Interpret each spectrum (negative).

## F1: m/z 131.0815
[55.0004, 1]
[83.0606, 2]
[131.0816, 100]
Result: Composition C5H11N2O2-; not identified further. Likely class: Carboxylic acids and derivatives. A better scan would help confirm this. (p = 0.97). RT 566 s. Collision energy 30.
Peak formulas, by exact mass: 131.0816 precursor; 83.0606 C4H7N2-

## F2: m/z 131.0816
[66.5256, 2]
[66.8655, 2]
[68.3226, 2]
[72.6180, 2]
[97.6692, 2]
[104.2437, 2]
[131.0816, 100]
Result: Composition C5H11N2O2-; not identified further. A better scan would help confirm this. RT 576 s. Collision energy 30.

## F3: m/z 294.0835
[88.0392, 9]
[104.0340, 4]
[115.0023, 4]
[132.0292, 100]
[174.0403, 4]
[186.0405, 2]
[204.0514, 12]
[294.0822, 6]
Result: Tentatively O=C(O)CC(NCC(=O)C(O)C(O)C(O)CO)C(=O)O (C10H17NO9, [M-H]-). Likely class: Carboxylic acids and derivatives. (p = 0.52). RT 574 s. Collision energy 30.
Peak formulas, by exact mass: 294.0822 precursor; 174.0403 C6H8NO5-; 132.0292 C4H6NO4-; 88.0392 C3H6NO2-
Chance of each structure for C10H17NO9 [M-H]-: O=C(O)CC(NCC(=O)C(O)C(O)C(O)CO)C(=O)O: 0.52; O=C(O)CC(NCC1(O)OC(CO)C(O)C1O)C(=O)O: 0.04; other: 0.44

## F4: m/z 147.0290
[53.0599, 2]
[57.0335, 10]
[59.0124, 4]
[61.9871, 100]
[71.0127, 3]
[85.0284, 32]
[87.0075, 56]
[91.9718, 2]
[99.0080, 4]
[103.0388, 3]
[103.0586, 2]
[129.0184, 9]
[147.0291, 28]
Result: Composition C5H7O5-; not identified further. The spectrum may be mixed. RT 571 s. Collision energy 30.

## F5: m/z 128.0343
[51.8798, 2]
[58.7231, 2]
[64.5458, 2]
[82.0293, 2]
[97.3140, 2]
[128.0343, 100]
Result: Ion formula probably C5H6NO3-. A better scan would help confirm this. RT 575 s. Collision energy 30.

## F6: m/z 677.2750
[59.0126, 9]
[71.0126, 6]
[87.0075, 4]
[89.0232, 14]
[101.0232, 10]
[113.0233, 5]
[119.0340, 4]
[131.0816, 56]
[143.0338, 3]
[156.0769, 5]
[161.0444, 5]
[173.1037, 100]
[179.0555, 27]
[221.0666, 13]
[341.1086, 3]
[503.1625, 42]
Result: By mass alone: 101.0232 C4H5O3-, 89.0232 C3H5O3-, 71.0126 C3H3O2-, 59.0126 C2H3O2-. Formula candidates: C29H45N2O16-, score 0.11. RT 568 s. Collision energy 30.

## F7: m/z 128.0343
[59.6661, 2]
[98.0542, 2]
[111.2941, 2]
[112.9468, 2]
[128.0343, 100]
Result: Composition C5H6NO3-; not identified further. A better scan would help confirm this. RT 561 s. Collision energy 30.

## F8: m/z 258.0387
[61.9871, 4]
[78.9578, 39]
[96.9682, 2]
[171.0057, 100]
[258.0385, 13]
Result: Tentatively glycero-3-phosphoserine, NC(COP(=O)(O)OCC(O)CO)C(=O)O (C6H14NO8P, [M-H]-). Likely class: Glycerophospholipids. (p = 0.64). RT 573 s. Collision energy 30.
Peak formulas, by exact mass: 258.0385 precursor; 171.0057 C3H8O6P-; 78.9578 O3P-
Chance of each structure for C6H14NO8P [M-H]-: glycero-3-phosphoserine, NC(COP(=O)(O)OCC(O)CO)C(=O)O: 0.64; NC(COP(=O)(O)OC(CO)CO)C(=O)O: 0.05; other: 0.31

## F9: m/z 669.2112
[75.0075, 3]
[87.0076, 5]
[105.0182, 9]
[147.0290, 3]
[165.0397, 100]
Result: By mass alone: 105.0182 C3H5O4-. Formula candidates: C41H33O9-, score 0.30. RT 568 s. Collision energy 30.

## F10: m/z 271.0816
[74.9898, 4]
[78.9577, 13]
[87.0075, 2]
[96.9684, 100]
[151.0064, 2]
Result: Formula candidates: C6H16N4O6P-, score 0.11. RT 565 s. Collision energy 30.

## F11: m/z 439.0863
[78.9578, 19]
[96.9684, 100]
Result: Ion formula probably C12H24O15P-. (p = 0.67). RT 562 s. Collision energy 30.
Peak formulas, by exact mass: 96.9684 H2O4P-; 78.9578 O3P-

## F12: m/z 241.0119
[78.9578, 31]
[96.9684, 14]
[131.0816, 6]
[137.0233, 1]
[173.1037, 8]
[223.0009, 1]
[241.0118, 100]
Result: Ion C6H10O8P-, likely [M-H]- of C6H11O8P; structure open. (p = 0.86). RT 567 s. Collision energy 30.
Peak formulas, by exact mass: 241.0118 precursor; 96.9684 H2O4P-; 78.9578 O3P-
Chance of each structure for C6H11O8P [M-H]-: Inositol cyclic phosphate, O=P1(O)OC2C(O)C(O)C(O)C(O)C2O1: 0.13; O=C1COP(=O)(O)OCC(O)C(O)C1O: 0.04; other: 0.83

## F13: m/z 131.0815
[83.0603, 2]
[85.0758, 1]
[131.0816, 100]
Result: Composition C5H11N2O2-; not identified further. Likely class: Carboxylic acids and derivatives. A better scan would help confirm this. (p = 0.96). RT 563 s. Collision energy 30.
Peak formulas, by exact mass: 131.0816 precursor; 85.0758 C4H9N2-; 83.0603 C4H7N2-

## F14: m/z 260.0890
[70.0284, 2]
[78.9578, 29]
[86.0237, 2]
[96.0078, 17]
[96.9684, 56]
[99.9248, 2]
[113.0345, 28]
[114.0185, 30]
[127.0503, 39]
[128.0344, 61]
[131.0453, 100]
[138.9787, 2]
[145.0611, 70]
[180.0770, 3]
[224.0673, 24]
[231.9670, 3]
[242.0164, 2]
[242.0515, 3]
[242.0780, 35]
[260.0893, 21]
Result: Ion C9H14N3O6-, likely [M-H]- of C9H15N3O6; structure open. Likely class: Carboxylic acids and derivatives. (p = 0.94). RT 576 s. Collision energy 30.
Peak formulas, by exact mass: 260.0893 precursor; 242.0780 C9H12N3O5-; 224.0673 C9H10N3O4-; 145.0611 C5H9N2O3-; 131.0453 C4H7N2O3-; 128.0344 C5H6NO3-; 127.0503 C5H7N2O2-; 114.0185 C4H4NO3-; 113.0345 C4H5N2O2-; 96.0078 C4H2NO2-
Chance of each structure for C9H15N3O6 [M-H]-: aspartylglutamine, NC(=O)CCC(NC(=O)C(N)CC(=O)O)C(=O)O: 0.29; glu-asn, NC(=O)CC(NC(=O)C(N)CCC(=O)O)C(=O)O: 0.13; other: 0.58

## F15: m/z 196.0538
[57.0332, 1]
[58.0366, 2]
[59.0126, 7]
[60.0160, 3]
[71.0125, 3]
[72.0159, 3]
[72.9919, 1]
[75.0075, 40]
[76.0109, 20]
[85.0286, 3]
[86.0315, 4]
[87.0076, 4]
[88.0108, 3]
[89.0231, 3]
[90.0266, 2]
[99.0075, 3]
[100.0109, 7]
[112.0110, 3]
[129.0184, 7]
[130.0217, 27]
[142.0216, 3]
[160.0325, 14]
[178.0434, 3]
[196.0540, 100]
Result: Ion formula probably C6H11O7-. What was isolated is the M+1 isotope of that ion. RT 564 s. Collision energy 30.

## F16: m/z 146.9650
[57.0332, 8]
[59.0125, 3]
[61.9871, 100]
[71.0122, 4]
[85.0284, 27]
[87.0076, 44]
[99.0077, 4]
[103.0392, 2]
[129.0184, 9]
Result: Unknown. RT 573 s. Collision energy 30.

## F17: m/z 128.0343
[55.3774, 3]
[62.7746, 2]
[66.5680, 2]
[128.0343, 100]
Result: Ion formula probably C5H6NO3-. A better scan would help confirm this. RT 565 s. Collision energy 30.

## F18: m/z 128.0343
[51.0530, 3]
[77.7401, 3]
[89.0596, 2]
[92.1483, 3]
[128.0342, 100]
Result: Ion formula probably C5H6NO3-. A better scan would help confirm this. RT 568 s. Collision energy 30.

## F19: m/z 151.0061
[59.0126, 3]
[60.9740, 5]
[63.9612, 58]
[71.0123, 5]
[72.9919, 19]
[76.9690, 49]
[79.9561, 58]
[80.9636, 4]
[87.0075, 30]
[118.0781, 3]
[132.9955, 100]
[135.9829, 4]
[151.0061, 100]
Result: Ion formula probably C4H7O4S-. (p = 0.86). RT 575 s. Collision energy 30.
Peak formulas, by exact mass: 151.0061 precursor; 132.9955 C4H5O3S-; 87.0075 C3H3O3-; 80.9636 HO3S-; 76.9690 CHO2S-; 72.9919 C2HO3-; 71.0123 C3H3O2-; 60.9740 CHOS-

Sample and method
Organism: Arabidopsis thaliana
MS platform: Thermo Q Exactive HF hybrid Orbitrap
Material: plant tissue
Method: HILIC amide, negative mode
Title: Arabidopsis Nit1 knockout metabolomics
